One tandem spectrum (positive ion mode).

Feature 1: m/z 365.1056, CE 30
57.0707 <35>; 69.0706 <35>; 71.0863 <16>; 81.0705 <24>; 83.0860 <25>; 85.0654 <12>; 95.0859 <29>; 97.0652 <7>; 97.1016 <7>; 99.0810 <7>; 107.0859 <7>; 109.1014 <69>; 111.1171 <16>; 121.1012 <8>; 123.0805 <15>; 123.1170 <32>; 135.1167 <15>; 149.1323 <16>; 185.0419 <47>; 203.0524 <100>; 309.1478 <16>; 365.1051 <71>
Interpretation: Losses from the precursor: C6H10O5 to 203.0524, C6H12O6 to 185.0419. Small ions: 149.1323 C11H17+, 135.1167 C10H15+, 123.0805 C8H11O+, 121.1012 C9H13+, 111.1171 C8H15+, 109.1014 C8H13+, 107.0859 C8H11+, 99.0810 C6H11O+, 97.1016 C7H13+, 97.0652 C6H9O+, 95.0859 C7H11+, 85.0654 C5H9O+, 83.0860 C6H11+, 81.0705 C6H9+, 71.0863 C5H11+, 69.0706 C5H9+. Candidate ion formulas, none certain: C12H22NaO11+, score 0.49; C18H21O6S+, score 0.18. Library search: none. The spectrum may be mixed. Observed at 9.9 min.

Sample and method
Species: Cricetulus griseus
Mass spectrometer: Thermo Q Exactive Orbitrap
Study design: Lipidomics of Golgi membrane from Chinese hamster ovary cells to detect short acyl chain phosphatidylcholines. The finding suggests how short phosphatidic acid and diacylglycerol could be generated for COPI vesicle fission. Only one run is present, so there is no comparison.
Material: Golgi membrane from CHO cells
Extract: acidified chloroform/methanol (1:2)
Sample: Golgi membrane sample; chromatography: Reversed phase; ACQUITY BEH C8 column (2.1 × 100 mm, 1.7 µm)
Dataset: Analysis of short chain phosphatidylcholine (PC) on the Golgi membrane
